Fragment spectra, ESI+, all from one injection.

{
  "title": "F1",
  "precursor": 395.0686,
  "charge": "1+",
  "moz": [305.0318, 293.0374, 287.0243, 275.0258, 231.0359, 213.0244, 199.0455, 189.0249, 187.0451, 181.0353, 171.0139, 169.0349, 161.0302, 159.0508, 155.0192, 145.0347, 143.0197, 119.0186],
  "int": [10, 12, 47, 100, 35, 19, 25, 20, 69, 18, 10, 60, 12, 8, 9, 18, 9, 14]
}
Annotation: Formula candidates: C12H19N4O7S2+, score 0.29; C11H15N4O12+, score 0.14. Retention 0.4 min.

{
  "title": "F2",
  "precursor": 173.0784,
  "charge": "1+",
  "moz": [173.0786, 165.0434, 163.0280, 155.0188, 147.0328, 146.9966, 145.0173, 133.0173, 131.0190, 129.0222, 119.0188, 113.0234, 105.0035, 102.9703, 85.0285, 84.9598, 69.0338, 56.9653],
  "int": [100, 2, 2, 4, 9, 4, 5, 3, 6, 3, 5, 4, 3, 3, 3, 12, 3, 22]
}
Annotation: Ion formula probably C6H14NaO4+. Retention 0.4 min.

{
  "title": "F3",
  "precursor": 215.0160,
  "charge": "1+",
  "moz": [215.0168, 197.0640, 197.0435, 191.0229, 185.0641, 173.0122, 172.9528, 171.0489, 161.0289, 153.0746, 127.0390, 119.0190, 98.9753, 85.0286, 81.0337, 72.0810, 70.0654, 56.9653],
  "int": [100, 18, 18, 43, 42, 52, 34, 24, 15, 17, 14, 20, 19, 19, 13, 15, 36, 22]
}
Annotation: Small ions: 85.0286 C4H5O2+. Retention 0.4 min.

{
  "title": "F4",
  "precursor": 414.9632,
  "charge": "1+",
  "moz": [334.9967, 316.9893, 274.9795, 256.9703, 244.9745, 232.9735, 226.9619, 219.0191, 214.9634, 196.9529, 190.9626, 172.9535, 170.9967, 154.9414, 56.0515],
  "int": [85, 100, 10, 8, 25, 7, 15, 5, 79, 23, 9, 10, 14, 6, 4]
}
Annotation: Reads as inorganic or metal-containing ion. Confidence 0.80. Retention 0.4 min.

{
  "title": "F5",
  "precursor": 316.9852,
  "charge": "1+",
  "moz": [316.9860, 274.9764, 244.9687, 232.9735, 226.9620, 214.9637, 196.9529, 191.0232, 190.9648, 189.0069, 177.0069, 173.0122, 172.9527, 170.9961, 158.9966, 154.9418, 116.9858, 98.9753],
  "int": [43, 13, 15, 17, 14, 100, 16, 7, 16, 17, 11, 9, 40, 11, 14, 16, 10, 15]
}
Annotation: Reads as inorganic or metal-containing ion. Confidence 0.80. Retention 0.4 min.

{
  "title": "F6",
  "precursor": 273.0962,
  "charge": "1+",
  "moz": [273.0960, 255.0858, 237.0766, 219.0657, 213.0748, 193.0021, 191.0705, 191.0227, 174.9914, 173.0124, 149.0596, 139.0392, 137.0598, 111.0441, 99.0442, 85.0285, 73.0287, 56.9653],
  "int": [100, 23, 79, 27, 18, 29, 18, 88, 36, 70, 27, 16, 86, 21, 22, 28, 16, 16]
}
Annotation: Likely calcium adduct ion: CaC6H21N2O7+. Confidence 0.55. Retention 0.4 min.

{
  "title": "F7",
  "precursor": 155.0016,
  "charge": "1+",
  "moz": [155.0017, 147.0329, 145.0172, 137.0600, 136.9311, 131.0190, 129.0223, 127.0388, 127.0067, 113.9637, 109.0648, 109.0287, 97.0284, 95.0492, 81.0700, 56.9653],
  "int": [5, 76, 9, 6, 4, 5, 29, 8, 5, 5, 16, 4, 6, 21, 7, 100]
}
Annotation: Likely calcium adduct ion: CaC5H7O3+. Confidence 0.52. Retention 0.4 min.

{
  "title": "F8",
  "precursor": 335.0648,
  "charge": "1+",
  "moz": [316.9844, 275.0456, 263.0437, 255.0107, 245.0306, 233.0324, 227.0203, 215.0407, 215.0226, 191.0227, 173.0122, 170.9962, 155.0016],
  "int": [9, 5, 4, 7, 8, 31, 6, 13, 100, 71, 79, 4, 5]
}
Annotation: Formula candidates: C10H15N4O7S+, score 0.09. Losses from the precursor: C6H10O5 to 173.0122. Retention 0.4 min.

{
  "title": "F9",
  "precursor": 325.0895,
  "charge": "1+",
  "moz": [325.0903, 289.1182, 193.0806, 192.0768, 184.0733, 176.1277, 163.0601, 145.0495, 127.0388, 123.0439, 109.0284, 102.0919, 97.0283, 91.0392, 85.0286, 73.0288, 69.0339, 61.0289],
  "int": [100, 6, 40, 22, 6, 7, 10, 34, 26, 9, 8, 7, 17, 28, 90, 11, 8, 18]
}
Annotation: Small ions: 163.0601 C6H11O5+, 145.0495 C6H9O4+, 127.0388 C6H7O3+, 123.0439 C7H7O2+, 109.0284 C6H5O2+, 102.0919 C5H12NO+, 97.0283 C5H5O2+, 91.0392 C3H7O3+, 85.0286 C4H5O2+, 73.0288 C3H5O2+, 69.0339 C4H5O+, 61.0289 C2H5O2+. Retention 0.4 min.

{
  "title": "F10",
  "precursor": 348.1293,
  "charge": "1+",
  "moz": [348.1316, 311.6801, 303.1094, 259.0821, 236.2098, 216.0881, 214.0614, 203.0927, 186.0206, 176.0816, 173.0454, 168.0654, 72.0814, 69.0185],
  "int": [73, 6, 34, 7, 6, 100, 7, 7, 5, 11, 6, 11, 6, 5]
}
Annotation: [M+H]+ of C15H17N5O5; best candidate, uncertain: Kinetin Riboside, OCC1OC(n2cnc3c(NCc4ccco4)ncnc32)C(O)C1O. Confidence 0.66. Retention 0.5 min.
Peaks: m/z 72.0814 C4H10N+; m/z 168.0654 C8H10NO3+; m/z 173.0454 C8H5N4O+; m/z 176.0816 C9H10N3O+; m/z 203.0927 C10H11N4O+; m/z 214.0614 C11H8N3O2+; m/z 216.0881 C10H10N5O+; m/z 259.0821 C12H11N4O3+ (C3H7NO2 lost); m/z 303.1094 C14H15N4O4+ (CH3NO lost); m/z 348.1316 C15H18N5O5+ precursor
Ranked candidates for C15H17N5O5 [M+H]+: Kinetin Riboside, OCC1OC(n2cnc3c(NCc4ccco4)ncnc32)C(O)C1O: 0.66; none of these: 0.34

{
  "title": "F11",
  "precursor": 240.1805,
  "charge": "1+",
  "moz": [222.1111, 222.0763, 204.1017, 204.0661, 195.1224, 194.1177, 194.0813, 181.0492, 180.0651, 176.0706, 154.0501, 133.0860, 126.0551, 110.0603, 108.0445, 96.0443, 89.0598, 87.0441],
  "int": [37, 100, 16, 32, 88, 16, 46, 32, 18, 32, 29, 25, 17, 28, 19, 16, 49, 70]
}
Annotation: Ion formula probably C10H26NO5+. Retention 0.5 min.

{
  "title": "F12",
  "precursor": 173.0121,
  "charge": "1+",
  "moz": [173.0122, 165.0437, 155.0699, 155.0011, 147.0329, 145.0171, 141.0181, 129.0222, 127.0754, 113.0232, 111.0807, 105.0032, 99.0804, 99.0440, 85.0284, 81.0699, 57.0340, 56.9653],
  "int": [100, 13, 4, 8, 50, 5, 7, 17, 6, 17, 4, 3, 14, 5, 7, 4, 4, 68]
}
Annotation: Likely calcium adduct ion: CaC5H9O4+. Confidence 0.53. Retention 0.5 min.

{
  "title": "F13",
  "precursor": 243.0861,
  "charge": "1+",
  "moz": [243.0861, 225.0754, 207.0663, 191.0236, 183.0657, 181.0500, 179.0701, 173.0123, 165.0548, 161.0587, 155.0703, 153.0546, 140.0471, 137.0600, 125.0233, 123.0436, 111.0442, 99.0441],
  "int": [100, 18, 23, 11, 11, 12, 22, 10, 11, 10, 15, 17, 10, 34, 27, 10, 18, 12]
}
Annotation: Losses from the precursor: H2O to 225.0754, 2 H2O to 207.0663, CH2O2 + H2O to 179.0701, C5H8O4 to 111.0442. Small ions: 155.0703 C8H11O3+, 153.0546 C8H9O3+, 137.0600 C8H9O2+, 125.0233 C6H5O3+, 111.0442 C6H7O2+, 99.0441 C5H7O2+. Retention 0.5 min.

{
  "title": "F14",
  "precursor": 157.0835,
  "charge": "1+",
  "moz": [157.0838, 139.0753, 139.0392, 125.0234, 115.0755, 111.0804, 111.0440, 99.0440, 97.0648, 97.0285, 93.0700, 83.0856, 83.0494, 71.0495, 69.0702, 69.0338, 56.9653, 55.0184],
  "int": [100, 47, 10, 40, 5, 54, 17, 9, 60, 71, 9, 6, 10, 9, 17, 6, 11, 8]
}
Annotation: Small ions: 115.0755 C6H11O2+, 111.0440 C6H7O2+, 99.0440 C5H7O2+, 97.0285 C5H5O2+, 83.0494 C5H7O+. Retention 0.5 min.

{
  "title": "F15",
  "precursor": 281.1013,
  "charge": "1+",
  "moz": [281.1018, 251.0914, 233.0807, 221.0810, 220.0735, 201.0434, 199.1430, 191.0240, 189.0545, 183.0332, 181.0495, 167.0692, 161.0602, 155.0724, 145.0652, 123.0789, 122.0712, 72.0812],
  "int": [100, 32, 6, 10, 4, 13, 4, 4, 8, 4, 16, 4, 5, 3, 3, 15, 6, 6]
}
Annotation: Ion formula probably C14H17O6+. This ion alone may not settle the call. Confidence 0.52. Retention 0.5 min.
Peaks: m/z 145.0652 C10H9O+; m/z 161.0602 C10H9O2+; m/z 181.0495 C9H9O4+; m/z 189.0545 C11H9O3+ (C3H8O3 lost); m/z 220.0735 C12H12O4+•; m/z 221.0810 C12H13O4+ (C2H4O2 lost); m/z 233.0807 C13H13O4+ (CH4O2 lost); m/z 251.0914 C13H15O5+ (CH2O lost); m/z 281.1018 C14H17O6+ precursor

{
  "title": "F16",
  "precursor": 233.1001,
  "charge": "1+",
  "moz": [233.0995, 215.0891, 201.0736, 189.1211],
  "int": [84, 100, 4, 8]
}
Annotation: Ion formula probably C8H18NaO6+. A better scan would help confirm this. Confidence 0.72. Retention 0.5 min.
Peaks: m/z 201.0736 C7H14NaO5+ (CH4O lost); m/z 215.0891 C8H16NaO5+ (H2O lost); m/z 233.0995 C8H18NaO6+ precursor

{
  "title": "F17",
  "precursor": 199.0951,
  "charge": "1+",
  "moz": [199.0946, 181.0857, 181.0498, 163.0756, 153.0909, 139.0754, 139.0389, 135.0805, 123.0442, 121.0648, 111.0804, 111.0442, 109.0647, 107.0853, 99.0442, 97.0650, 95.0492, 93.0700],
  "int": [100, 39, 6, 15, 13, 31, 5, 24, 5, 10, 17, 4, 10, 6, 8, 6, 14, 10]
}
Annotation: Losses from the precursor: H2O to 181.0857, CH2O2 to 153.0909. Small ions: 139.0754 C8H11O2+, 139.0389 C7H7O3+, 135.0805 C9H11O+, 123.0442 C7H7O2+, 121.0648 C8H9O+, 111.0804 C7H11O+, 111.0442 C6H7O2+, 109.0647 C7H9O+, 107.0853 C8H11+, 99.0442 C5H7O2+, 97.0650 C6H9O+, 95.0492 C6H7O+, 93.0700 C7H9+. Retention 0.5 min.

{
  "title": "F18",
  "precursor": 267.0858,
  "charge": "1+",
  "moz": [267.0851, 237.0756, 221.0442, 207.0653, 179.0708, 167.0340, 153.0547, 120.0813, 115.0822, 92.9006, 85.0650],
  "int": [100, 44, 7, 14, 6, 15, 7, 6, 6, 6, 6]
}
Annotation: Likely calcium adduct ion: CaC7H19N2O6+. Confidence 0.75. Retention 0.5 min.

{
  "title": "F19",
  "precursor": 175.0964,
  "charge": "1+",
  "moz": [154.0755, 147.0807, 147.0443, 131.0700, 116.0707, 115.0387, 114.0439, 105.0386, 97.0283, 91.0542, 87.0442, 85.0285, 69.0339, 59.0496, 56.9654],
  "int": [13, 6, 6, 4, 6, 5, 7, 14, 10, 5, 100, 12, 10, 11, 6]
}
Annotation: C8H15O4+; most likely C8H14O4 as [M+H]+. No structure assigned. Confidence 0.84. Retention 0.5 min.
Peaks: m/z 59.0496 C3H7O+; m/z 69.0339 C4H5O+; m/z 85.0285 C4H5O2+ (C4H10O2 lost); m/z 87.0442 C4H7O2+ (C4H8O2 lost); m/z 91.0542 C7H7+ (CH8O4 lost); m/z 97.0283 C5H5O2+ (C3H10O2 lost); m/z 115.0387 C5H7O3+ (C3H8O lost); m/z 131.0700 C6H11O3+ (C2H4O lost)

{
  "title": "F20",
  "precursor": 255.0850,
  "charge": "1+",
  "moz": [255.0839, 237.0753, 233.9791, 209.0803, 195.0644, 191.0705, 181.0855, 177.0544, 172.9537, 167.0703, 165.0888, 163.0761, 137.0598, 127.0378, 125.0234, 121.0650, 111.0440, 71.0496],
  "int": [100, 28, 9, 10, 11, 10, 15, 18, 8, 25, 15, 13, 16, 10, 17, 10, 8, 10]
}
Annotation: Ion formula probably C11H12N4NaO2+. This ion alone may not settle the call. Confidence 0.78. Retention 0.6 min.
Peaks: m/z 71.0496 C4H7O+; m/z 111.0440 C6H7O2+; m/z 121.0650 C8H9O+; m/z 125.0234 C7H4NNa+•; m/z 127.0378 C4H5N3O2+•; m/z 137.0598 C8H9O2+; m/z 165.0888 C8H11N3O+•; m/z 167.0703 C10H10NNa+•; m/z 195.0644 C9H8N4Na+ (C2H4O2 lost); m/z 209.0803 C10H10N4Na+ (CH2O2 lost); m/z 237.0753 C11H10N4NaO+ (H2O lost); m/z 255.0839 C11H12N4NaO2+ precursor

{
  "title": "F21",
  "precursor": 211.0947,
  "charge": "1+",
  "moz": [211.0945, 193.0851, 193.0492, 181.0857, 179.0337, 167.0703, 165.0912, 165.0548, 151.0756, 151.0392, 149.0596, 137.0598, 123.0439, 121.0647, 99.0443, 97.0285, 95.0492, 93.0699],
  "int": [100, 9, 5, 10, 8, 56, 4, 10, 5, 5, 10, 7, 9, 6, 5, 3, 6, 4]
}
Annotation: Ion formula probably C9H16NaO4+. A better scan would help confirm this. Retention 0.6 min.

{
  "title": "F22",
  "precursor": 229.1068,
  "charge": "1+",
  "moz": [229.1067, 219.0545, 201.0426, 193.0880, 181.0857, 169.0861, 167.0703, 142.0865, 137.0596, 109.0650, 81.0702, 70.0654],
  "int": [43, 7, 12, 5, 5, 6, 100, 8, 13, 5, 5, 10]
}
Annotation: C11H17O5+; most likely C11H16O5 as [M+H]+. No structure assigned. Confidence 0.79. Retention 0.6 min.
Peaks: m/z 81.0702 C6H9+; m/z 109.0650 C7H9O+; m/z 137.0596 C8H9O2+ (C3H8O3 lost); m/z 167.0703 C9H11O3+ (C2H6O2 lost); m/z 169.0861 C9H13O3+ (C2H4O2 lost); m/z 181.0857 C10H13O3+ (CH4O2 lost); m/z 229.1067 C11H17O5+ precursor

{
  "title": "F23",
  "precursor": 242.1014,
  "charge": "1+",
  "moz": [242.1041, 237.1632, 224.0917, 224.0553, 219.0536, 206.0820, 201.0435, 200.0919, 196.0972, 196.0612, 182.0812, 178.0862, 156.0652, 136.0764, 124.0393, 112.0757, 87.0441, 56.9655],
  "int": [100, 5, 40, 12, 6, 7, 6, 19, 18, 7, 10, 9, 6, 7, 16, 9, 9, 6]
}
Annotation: Formula candidates: C11H16NO5+, score 0.79. Top candidate: [M+H]+ of C11H15NO5. Under C11H16NO5+: peaks explained: 224.0917 C11H14NO4+, 206.0820 C11H12NO3+, 200.0919 C9H14NO4+, 196.0972 C10H14NO3+, 196.0612 C9H10NO4+, 182.0812 C9H12NO3+, 178.0862 C10H12NO2+, 156.0652 C7H10NO3+, 136.0764 C8H10NO+, 124.0393 C6H6NO2+, 112.0757 C6H10NO+, 87.0441 C4H7O2+. Losses from the precursor: H2O to 224.0917, C2H2O to 200.0919, CH2O2 to 196.0972, C2H4O2 to 182.0812. Retention 0.6 min.

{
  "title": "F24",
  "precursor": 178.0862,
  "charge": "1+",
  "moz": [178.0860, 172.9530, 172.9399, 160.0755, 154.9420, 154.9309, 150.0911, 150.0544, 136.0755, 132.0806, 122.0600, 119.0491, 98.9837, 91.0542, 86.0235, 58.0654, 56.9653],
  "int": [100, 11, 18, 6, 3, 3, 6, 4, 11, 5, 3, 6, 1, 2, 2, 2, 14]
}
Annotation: Ion formula C10H12NO2+; adduct and structure open. Retention 0.6 min.

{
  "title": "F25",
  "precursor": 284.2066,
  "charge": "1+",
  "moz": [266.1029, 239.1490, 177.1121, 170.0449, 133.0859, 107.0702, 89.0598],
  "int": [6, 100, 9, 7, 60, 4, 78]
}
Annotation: [M+NH4]+ of C12H26O6; best candidate, uncertain: 3,6,9,12,15-Pentaoxaheptadecan-1-ol, CCOCCOCCOCCOCCOCCO. Likely class: Organooxygen compounds. Confidence 0.54. Retention 0.6 min.
Peaks: m/z 89.0598 C4H9O2+; m/z 107.0702 C4H11O3+; m/z 133.0859 C6H13O3+; m/z 239.1490 C10H23O6+ (C2H7N lost)
Ranked candidates for C12H26O6 [M+NH4]+: 3,6,9,12,15-Pentaoxaheptadecan-1-ol, CCOCCOCCOCCOCCOCCO: 0.54; none of these: 0.46

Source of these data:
Source: Homo sapiens
Acquired on: Q Exactive
Method: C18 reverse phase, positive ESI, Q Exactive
Time: day 18
Clinical group: Staphylococcus aureus device infection
Material: nasal cavity swab
Treatment: bacteriophage therapy with antibiotics
Extract: ethanol-water (1:1)
Title: Bacteriophage
